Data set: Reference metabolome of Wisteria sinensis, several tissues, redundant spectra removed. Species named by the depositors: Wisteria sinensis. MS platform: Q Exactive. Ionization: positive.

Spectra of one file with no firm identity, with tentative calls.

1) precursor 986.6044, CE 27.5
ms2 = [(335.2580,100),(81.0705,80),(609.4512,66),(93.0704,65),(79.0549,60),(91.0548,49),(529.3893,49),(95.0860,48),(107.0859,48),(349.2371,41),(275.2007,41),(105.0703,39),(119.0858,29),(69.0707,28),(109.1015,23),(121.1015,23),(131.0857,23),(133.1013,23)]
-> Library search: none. Formula: undetermined. Small ions: 133.1013 C10H13+, 131.0857 C10H11+, 121.1015 C9H13+, 119.0858 C9H11+, 109.1015 C8H13+, 107.0859 C8H11+, 105.0703 C8H9+, 95.0860 C7H11+, 93.0704 C7H9+, 91.0548 C7H7+.

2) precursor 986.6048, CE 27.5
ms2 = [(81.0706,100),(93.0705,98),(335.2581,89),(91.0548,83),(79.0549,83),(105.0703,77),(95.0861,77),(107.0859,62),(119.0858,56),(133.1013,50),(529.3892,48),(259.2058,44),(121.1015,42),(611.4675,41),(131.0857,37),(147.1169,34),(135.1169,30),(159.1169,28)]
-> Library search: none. Formula: undetermined. Small ions: 159.1169 C12H15+, 147.1169 C11H15+, 135.1169 C10H15+, 133.1013 C10H13+, 131.0857 C10H11+, 121.1015 C9H13+, 119.0858 C9H11+, 107.0859 C8H11+, 105.0703 C8H9+, 95.0861 C7H11+, 93.0705 C7H9+, 91.0548 C7H7+.

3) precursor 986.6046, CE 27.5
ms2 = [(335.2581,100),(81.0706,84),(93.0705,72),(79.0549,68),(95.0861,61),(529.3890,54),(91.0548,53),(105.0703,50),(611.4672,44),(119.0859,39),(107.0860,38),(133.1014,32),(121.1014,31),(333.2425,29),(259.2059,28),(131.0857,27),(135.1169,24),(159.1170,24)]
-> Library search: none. Formula: undetermined. Small ions: 159.1170 C12H15+, 135.1169 C10H15+, 133.1014 C10H13+, 131.0857 C10H11+, 121.1014 C9H13+, 119.0859 C9H11+, 107.0860 C8H11+, 105.0703 C8H9+, 95.0861 C7H11+, 93.0705 C7H9+, 91.0548 C7H7+.

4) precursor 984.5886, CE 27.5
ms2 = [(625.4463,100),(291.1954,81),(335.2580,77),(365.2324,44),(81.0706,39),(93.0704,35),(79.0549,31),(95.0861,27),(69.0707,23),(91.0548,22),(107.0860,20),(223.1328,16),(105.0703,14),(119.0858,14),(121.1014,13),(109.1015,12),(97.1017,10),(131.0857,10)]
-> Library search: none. Formula: undetermined. Small ions: 131.0857 C10H11+, 121.1014 C9H13+, 119.0858 C9H11+, 109.1015 C8H13+, 107.0860 C8H11+, 105.0703 C8H9+, 97.1017 C7H13+, 95.0861 C7H11+, 93.0704 C7H9+, 91.0548 C7H7+.

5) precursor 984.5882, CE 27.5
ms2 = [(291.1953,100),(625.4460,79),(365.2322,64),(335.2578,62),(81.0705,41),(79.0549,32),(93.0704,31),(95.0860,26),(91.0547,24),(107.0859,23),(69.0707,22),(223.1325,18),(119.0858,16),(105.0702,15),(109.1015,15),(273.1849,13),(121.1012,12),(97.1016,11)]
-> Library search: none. Formula: undetermined. Small ions: 121.1012 C9H13+, 119.0858 C9H11+, 109.1015 C8H13+, 107.0859 C8H11+, 105.0702 C8H9+, 97.1016 C7H13+, 95.0860 C7H11+, 93.0704 C7H9+, 91.0547 C7H7+.

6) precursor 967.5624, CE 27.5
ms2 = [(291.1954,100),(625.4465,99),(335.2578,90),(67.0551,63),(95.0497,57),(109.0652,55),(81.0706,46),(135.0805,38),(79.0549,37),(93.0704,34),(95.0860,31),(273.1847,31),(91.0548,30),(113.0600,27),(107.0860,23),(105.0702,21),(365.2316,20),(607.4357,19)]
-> Ion formula probably C51H83O17+. Confidence 0.54.
Peak formulas, by exact mass: m/z 625.4465 C39H61O6+ | m/z 607.4357 C39H59O5+ | m/z 365.2316 C21H33O5+ | m/z 335.2578 C21H35O3+ | m/z 291.1954 C18H27O3+ | m/z 273.1847 C18H25O2+ | m/z 135.0805 C9H11O+ | m/z 113.0600 C6H9O2+ | m/z 109.0652 C7H9O+ | m/z 107.0860 C8H11+ | m/z 105.0702 C8H9+ | m/z 95.0860 C7H11+ | m/z 95.0497 C6H7O+ | m/z 93.0704 C7H9+ | m/z 91.0548 C7H7+ | m/z 81.0706 C6H9+ | m/z 79.0549 C6H7+ | m/z 67.0551 C5H7+

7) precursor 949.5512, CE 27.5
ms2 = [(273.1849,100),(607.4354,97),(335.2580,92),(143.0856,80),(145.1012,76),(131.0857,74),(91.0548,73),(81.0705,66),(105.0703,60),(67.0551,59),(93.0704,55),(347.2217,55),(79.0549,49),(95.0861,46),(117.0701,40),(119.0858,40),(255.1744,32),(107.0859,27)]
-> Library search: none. Formula: undetermined. Small ions: 145.1012 C11H13+, 143.0856 C11H11+, 131.0857 C10H11+, 119.0858 C9H11+, 117.0701 C9H9+, 107.0859 C8H11+, 105.0703 C8H9+, 95.0861 C7H11+, 93.0704 C7H9+, 91.0548 C7H7+.

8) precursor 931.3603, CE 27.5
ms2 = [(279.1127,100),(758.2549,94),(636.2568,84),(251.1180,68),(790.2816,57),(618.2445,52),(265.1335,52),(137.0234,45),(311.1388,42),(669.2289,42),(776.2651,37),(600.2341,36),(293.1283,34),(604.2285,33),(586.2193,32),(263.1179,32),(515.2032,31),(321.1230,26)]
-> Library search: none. Formula: undetermined.

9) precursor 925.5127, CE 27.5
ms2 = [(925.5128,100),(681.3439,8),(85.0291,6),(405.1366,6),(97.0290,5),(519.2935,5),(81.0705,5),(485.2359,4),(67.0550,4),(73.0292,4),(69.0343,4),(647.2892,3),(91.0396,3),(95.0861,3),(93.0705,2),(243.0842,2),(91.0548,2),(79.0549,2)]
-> Ion formula probably C46H78NaO17+. Confidence 0.56.
Peak formulas, by exact mass: m/z 925.5128 C46H78NaO17+ precursor | m/z 647.2892 C28H48NaO15+ | m/z 519.2935 C27H44NaO8+ | m/z 485.2359 C22H38NaO10+ | m/z 405.1366 C15H26NaO11+ | m/z 243.0842 C9H16NaO6+ | m/z 97.0290 C5H5O2+ | m/z 95.0861 C7H11+ | m/z 93.0705 C7H9+ | m/z 91.0548 C7H7+ | m/z 91.0396 C3H7O3+ | m/z 85.0291 C4H5O2+ | m/z 81.0705 C6H9+ | m/z 79.0549 C6H7+ | m/z 73.0292 C3H5O2+ | m/z 69.0343 C4H5O+ | m/z 67.0550 C5H7+

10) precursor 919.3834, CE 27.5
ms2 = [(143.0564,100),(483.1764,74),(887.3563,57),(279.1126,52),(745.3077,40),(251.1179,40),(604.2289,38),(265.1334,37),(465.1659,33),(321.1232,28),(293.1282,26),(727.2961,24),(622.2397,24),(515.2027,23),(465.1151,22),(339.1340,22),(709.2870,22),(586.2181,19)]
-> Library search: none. Formula: undetermined. Mass differences fit CH4O to 887.3563.

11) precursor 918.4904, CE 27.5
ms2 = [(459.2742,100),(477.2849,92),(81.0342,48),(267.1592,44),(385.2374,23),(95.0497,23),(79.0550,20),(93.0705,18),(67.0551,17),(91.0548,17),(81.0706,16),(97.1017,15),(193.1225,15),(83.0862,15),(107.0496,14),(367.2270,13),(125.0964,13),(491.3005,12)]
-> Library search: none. Formula: undetermined. Small ions: 125.0964 C8H13O+, 107.0496 C7H7O+, 97.1017 C7H13+, 95.0497 C6H7O+, 93.0705 C7H9+, 91.0548 C7H7+.

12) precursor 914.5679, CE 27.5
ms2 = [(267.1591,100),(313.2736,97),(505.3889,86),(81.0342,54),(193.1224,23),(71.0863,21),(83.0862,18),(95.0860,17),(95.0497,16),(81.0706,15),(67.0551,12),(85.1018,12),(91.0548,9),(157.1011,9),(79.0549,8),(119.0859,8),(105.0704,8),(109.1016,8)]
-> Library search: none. Formula: undetermined. Small ions: 157.1011 C12H13+, 119.0859 C9H11+, 109.1016 C8H13+, 105.0704 C8H9+, 95.0860 C7H11+, 95.0497 C6H7O+, 91.0548 C7H7+.

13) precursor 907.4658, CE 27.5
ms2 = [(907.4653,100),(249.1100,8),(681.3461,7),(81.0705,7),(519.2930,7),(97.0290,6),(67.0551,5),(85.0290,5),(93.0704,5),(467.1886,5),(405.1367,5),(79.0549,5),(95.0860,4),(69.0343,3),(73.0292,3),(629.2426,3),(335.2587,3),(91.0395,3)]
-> C45H72NaO17+; most likely C45H72O17 as [M+Na]+. No structure assigned. Confidence 0.84.
Peak formulas, by exact mass: m/z 907.4653 C45H72NaO17+ precursor | m/z 681.3461 C33H54NaO13+ | m/z 519.2930 C27H44NaO8+ | m/z 467.1886 C21H32NaO10+ | m/z 405.1367 C15H26NaO11+ | m/z 335.2587 C21H35O3+ | m/z 249.1100 C12H18NaO4+ | m/z 97.0290 C5H5O2+ | m/z 95.0860 C7H11+ | m/z 93.0704 C7H9+ | m/z 91.0395 C3H7O3+ | m/z 85.0290 C4H5O2+ | m/z 81.0705 C6H9+ | m/z 79.0549 C6H7+ | m/z 73.0292 C3H5O2+ | m/z 69.0343 C4H5O+ | m/z 67.0551 C5H7+

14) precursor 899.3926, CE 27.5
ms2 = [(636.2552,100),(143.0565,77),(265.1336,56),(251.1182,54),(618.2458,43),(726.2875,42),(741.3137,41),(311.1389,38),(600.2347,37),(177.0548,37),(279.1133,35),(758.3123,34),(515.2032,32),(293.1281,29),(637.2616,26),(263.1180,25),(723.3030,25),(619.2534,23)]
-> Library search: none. Formula: undetermined.

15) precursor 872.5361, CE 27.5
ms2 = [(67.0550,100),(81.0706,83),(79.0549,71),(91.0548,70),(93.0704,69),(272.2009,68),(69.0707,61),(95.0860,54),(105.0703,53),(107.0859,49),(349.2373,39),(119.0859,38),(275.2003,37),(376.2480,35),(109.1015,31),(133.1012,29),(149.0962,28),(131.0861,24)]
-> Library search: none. Formula: undetermined. Small ions: 149.0962 C10H13O+, 133.1012 C10H13+, 131.0861 C10H11+, 119.0859 C9H11+, 109.1015 C8H13+, 107.0859 C8H11+, 105.0703 C8H9+, 95.0860 C7H11+, 93.0704 C7H9+, 91.0548 C7H7+.

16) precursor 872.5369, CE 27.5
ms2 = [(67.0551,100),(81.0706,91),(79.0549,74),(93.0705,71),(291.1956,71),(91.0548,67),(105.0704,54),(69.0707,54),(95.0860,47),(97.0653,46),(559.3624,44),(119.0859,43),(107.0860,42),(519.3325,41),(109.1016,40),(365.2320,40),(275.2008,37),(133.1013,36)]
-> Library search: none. Formula: undetermined. Small ions: 133.1013 C10H13+, 119.0859 C9H11+, 109.1016 C8H13+, 107.0860 C8H11+, 105.0704 C8H9+, 97.0653 C6H9O+, 95.0860 C7H11+, 93.0705 C7H9+, 91.0548 C7H7+.

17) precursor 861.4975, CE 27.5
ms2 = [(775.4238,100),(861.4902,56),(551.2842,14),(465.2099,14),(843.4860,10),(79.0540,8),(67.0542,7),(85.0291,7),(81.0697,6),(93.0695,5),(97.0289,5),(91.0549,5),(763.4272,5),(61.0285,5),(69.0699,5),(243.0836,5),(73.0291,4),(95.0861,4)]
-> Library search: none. Formula: undetermined. Mass differences fit H2O to 843.4860. Small ions: 97.0289 C5H5O2+, 93.0695 C7H9+, 81.0697 C6H9+, 79.0540 C6H7+, 67.0542 C5H7+.

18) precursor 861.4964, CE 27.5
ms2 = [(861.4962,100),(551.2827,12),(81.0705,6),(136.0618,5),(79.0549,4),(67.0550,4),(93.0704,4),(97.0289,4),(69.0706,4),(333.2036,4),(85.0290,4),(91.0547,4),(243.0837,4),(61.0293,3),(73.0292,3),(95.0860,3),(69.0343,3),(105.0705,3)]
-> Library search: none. Formula: undetermined. Small ions: 136.0618 C5H6N5+, 105.0705 C8H9+, 97.0289 C5H5O2+, 95.0860 C7H11+, 93.0704 C7H9+, 91.0547 C7H7+, 85.0290 C4H5O2+.

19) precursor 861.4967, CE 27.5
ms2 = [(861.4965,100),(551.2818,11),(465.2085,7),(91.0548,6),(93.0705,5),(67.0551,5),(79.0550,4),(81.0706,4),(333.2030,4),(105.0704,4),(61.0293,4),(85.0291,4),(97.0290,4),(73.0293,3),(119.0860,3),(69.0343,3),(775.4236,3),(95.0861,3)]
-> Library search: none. Formula: undetermined. Small ions: 119.0860 C9H11+, 105.0704 C8H9+, 97.0290 C5H5O2+, 95.0861 C7H11+, 91.0548 C7H7+.

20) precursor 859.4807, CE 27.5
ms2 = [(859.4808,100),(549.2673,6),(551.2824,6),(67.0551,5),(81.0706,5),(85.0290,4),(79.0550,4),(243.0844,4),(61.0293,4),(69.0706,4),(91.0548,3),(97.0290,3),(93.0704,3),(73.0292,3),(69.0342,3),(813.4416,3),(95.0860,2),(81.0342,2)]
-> Ion formula probably C45H72NaO14+. Confidence 0.65.
Peak formulas, by exact mass: m/z 859.4808 C45H72NaO14+ precursor | m/z 813.4416 C43H66NaO13+ loss of C2H6O | m/z 551.2824 C27H44NaO10+ | m/z 549.2673 C27H42NaO10+ | m/z 243.0844 C9H16NaO6+ | m/z 97.0290 C5H5O2+ | m/z 95.0860 C7H11+ | m/z 93.0704 C7H9+ | m/z 91.0548 C7H7+ | m/z 85.0290 C4H5O2+ | m/z 81.0706 C6H9+ | m/z 81.0342 C5H5O+ | m/z 79.0550 C6H7+ | m/z 73.0292 C3H5O2+ | m/z 69.0706 C5H9+ | m/z 69.0342 C4H5O+ | m/z 67.0551 C5H7+ | m/z 61.0293 C2H5O2+

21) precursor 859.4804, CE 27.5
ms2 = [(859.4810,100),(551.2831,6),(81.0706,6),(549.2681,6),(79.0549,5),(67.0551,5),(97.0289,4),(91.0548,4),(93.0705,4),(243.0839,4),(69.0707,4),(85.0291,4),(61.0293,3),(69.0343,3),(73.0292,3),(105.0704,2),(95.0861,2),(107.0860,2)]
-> Ion formula probably C45H72NaO14+. Confidence 0.65.
Peak formulas, by exact mass: m/z 859.4810 C45H72NaO14+ precursor | m/z 551.2831 C27H44NaO10+ | m/z 243.0839 C9H16NaO6+ | m/z 107.0860 C8H11+ | m/z 105.0704 C8H9+ | m/z 97.0289 C5H5O2+ | m/z 95.0861 C7H11+ | m/z 93.0705 C7H9+ | m/z 91.0548 C7H7+ | m/z 85.0291 C4H5O2+ | m/z 81.0706 C6H9+ | m/z 79.0549 C6H7+ | m/z 73.0292 C3H5O2+ | m/z 69.0707 C5H9+ | m/z 69.0343 C4H5O+ | m/z 67.0551 C5H7+ | m/z 61.0293 C2H5O2+

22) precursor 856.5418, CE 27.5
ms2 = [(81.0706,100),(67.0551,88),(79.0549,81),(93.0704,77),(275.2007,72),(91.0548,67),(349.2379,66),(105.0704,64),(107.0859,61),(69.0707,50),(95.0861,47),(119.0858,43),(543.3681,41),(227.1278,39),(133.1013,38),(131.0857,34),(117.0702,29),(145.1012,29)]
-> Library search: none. Formula: undetermined. Small ions: 145.1012 C11H13+, 133.1013 C10H13+, 131.0857 C10H11+, 119.0858 C9H11+, 117.0702 C9H9+, 107.0859 C8H11+, 105.0704 C8H9+, 95.0861 C7H11+, 93.0704 C7H9+, 91.0548 C7H7+.

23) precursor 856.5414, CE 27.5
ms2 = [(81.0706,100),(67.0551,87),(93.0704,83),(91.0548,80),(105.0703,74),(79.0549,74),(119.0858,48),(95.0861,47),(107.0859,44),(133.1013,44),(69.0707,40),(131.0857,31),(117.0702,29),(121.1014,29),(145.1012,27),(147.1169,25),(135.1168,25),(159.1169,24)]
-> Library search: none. Formula: undetermined. Small ions: 159.1169 C12H15+, 147.1169 C11H15+, 145.1012 C11H13+, 135.1168 C10H15+, 133.1013 C10H13+, 131.0857 C10H11+, 121.1014 C9H13+, 119.0858 C9H11+, 117.0702 C9H9+, 107.0859 C8H11+, 105.0703 C8H9+, 95.0861 C7H11+, 93.0704 C7H9+, 91.0548 C7H7+.

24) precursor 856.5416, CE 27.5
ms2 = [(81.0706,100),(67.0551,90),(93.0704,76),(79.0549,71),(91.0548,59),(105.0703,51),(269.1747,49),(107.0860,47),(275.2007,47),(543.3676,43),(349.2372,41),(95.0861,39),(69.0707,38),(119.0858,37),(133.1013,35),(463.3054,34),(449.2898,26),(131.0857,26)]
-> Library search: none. Formula: undetermined. Small ions: 133.1013 C10H13+, 131.0857 C10H11+, 119.0858 C9H11+, 107.0860 C8H11+, 105.0703 C8H9+, 95.0861 C7H11+, 93.0704 C7H9+, 91.0548 C7H7+.

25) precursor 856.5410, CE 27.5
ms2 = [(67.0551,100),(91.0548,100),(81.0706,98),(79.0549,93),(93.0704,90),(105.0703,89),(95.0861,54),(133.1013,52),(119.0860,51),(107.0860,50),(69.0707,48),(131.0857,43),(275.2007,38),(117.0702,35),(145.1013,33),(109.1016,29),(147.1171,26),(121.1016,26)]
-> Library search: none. Formula: undetermined. Small ions: 147.1171 C11H15+, 145.1013 C11H13+, 133.1013 C10H13+, 131.0857 C10H11+, 121.1016 C9H13+, 119.0860 C9H11+, 117.0702 C9H9+, 109.1016 C8H13+, 107.0860 C8H11+, 105.0703 C8H9+, 95.0861 C7H11+, 93.0704 C7H9+, 91.0548 C7H7+.
